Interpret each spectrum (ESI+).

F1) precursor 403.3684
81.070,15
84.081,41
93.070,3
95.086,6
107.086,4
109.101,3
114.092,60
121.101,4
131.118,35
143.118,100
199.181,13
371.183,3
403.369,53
Fragments with one fitting formula: 143.118 C7H15N2O+, 131.118 C6H15N2O+, 114.092 C6H12NO+, 95.086 C7H11+, 84.081 C5H10N+, 81.070 C6H9+. Possible markers: 84.081 (lysine or pipecolate immonium). Retention 9.7 min.

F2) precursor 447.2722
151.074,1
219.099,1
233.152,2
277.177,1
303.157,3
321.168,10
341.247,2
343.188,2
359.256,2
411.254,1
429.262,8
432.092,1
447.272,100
No confident match or formula. Retention 10.2 min.

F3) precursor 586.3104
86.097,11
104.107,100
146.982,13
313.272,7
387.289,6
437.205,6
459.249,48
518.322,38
Fragments with one fitting formula: 104.107 C5H14NO+, 86.097 C5H12N+. Possible markers: 104.107 (choline). Retention 10.2 min.

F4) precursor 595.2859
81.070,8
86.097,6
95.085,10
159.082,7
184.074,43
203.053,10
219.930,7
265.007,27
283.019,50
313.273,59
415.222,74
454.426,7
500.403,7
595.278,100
Fragments with one fitting formula: 95.085 C7H11+, 86.097 C5H12N+, 81.070 C6H9+. Retention 10.3 min.

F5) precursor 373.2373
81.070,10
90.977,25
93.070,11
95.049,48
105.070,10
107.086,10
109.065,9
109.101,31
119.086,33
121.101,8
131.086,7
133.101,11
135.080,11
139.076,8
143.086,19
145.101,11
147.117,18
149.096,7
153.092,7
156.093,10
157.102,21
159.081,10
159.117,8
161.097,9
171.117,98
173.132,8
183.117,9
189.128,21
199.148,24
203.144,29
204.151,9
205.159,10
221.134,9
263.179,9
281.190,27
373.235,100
Fragments with one fitting formula: 173.132 C13H17+, 171.117 C13H15+, 159.117 C12H15+, 153.092 C9H13O2+, 149.096 C10H13O+, 147.117 C11H15+, 143.086 C11H11+, 139.076 C8H11O2+, 135.080 C9H11O+, 133.101 C10H13+, 131.086 C10H11+, 121.101 C9H13+, 119.086 C9H11+, 109.101 C8H13+, 109.065 C7H9O+, 107.086 C8H11+, 105.070 C8H9+, 95.049 C6H7O+, 93.070 C7H9+, 81.070 C6H9+. Retention 10.6 min.

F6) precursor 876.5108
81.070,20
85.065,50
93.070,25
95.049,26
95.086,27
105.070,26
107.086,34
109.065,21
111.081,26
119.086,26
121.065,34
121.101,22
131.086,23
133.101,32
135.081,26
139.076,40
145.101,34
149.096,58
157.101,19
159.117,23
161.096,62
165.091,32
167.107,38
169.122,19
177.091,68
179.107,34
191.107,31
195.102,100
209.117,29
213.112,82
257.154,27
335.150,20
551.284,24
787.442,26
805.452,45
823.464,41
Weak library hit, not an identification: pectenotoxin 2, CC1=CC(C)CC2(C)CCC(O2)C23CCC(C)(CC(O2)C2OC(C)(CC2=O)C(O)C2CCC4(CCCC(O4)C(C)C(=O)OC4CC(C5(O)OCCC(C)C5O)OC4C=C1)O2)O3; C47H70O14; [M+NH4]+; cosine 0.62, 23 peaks. Fragments with one fitting formula: 169.122 C10H17O2+, 159.117 C12H15+, 149.096 C10H13O+, 135.081 C9H11O+, 133.101 C10H13+, 131.086 C10H11+, 121.101 C9H13+, 121.065 C8H9O+, 119.086 C9H11+, 111.081 C7H11O+, 109.065 C7H9O+, 107.086 C8H11+, 105.070 C8H9+, 95.086 C7H11+, 95.049 C6H7O+, 93.070 C7H9+, 85.065 C5H9O+, 81.070 C6H9+. Retention 10.6 min.

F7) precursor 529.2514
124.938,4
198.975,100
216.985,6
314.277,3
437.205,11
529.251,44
Unassigned. Retention 10.8 min.

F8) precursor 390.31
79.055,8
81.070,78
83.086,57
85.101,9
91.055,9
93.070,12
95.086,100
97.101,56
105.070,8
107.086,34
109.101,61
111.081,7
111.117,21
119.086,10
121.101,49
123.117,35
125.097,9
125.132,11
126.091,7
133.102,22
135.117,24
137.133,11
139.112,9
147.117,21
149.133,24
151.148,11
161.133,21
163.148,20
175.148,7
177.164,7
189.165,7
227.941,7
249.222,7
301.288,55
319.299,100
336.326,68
Fragments with one fitting formula: 163.148 C12H19+, 161.133 C12H17+, 151.148 C11H19+, 149.133 C11H17+, 147.117 C11H15+, 139.112 C9H15O+, 137.133 C10H17+, 135.117 C10H15+, 133.102 C10H13+, 126.091 C7H12NO+, 125.132 C9H17+, 125.097 C8H13O+, 123.117 C9H15+, 121.101 C9H13+, 119.086 C9H11+, 111.117 C8H15+, 111.081 C7H11O+, 109.101 C8H13+, 107.086 C8H11+, 105.070 C8H9+, 97.101 C7H13+, 95.086 C7H11+, 93.070 C7H9+, 91.055 C7H7+, 85.101 C6H13+, 83.086 C6H11+, 81.070 C6H9+, 79.055 C6H7+. Retention 11.1 min.

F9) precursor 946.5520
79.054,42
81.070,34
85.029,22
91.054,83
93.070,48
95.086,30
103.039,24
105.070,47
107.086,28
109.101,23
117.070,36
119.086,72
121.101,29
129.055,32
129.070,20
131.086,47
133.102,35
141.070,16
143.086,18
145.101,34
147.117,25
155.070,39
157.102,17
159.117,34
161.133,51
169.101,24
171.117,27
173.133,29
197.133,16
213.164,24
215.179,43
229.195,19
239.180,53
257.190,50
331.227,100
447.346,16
Fragments with one fitting formula: 173.133 C13H17+, 171.117 C13H15+, 169.101 C13H13+, 161.133 C12H17+, 159.117 C12H15+, 155.070 C8H11O3+, 147.117 C11H15+, 143.086 C11H11+, 141.070 C11H9+, 133.102 C10H13+, 131.086 C10H11+, 129.070 C10H9+, 129.055 C6H9O3+, 121.101 C9H13+, 119.086 C9H11+, 117.070 C9H9+, 109.101 C8H13+, 107.086 C8H11+, 105.070 C8H9+, 103.039 C4H7O3+, 95.086 C7H11+, 93.070 C7H9+, 91.054 C7H7+, 85.029 C4H5O2+, 81.070 C6H9+, 79.054 C6H7+. Possible markers: 91.054 (benzyl or tropylium). Retention 11.2 min.

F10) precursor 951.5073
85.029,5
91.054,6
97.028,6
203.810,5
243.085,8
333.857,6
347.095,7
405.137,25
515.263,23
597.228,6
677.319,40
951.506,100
Fragments with one fitting formula: 97.028 C5H5O2+, 91.054 C7H7+, 85.029 C4H5O2+. Retention 11.2 min.

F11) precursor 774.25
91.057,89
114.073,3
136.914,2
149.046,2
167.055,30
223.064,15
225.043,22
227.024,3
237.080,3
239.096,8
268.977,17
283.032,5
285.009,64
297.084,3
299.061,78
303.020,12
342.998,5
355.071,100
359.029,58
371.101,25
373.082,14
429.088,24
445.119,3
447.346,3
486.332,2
Reads as siloxane background ion. Confidence 0.95. Retention 11.6 min.

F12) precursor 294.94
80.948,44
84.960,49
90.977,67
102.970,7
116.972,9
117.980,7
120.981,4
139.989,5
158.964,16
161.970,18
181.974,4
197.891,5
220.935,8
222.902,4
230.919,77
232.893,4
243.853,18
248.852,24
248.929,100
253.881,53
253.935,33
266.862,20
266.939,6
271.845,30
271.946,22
Reads as inorganic or metal-containing ion. Confidence 0.80. Retention 13.1 min.

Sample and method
Source given for the study: environmental samples
Instrument: Q Exactive
Preparation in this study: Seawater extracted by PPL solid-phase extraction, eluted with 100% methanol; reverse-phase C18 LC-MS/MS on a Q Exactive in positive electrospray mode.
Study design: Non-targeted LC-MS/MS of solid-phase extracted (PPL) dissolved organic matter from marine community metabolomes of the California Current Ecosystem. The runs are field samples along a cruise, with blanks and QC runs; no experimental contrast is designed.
Material: seawater dissolved organic matter
Extract: PPL solid-phase extraction, methanol elution
Method: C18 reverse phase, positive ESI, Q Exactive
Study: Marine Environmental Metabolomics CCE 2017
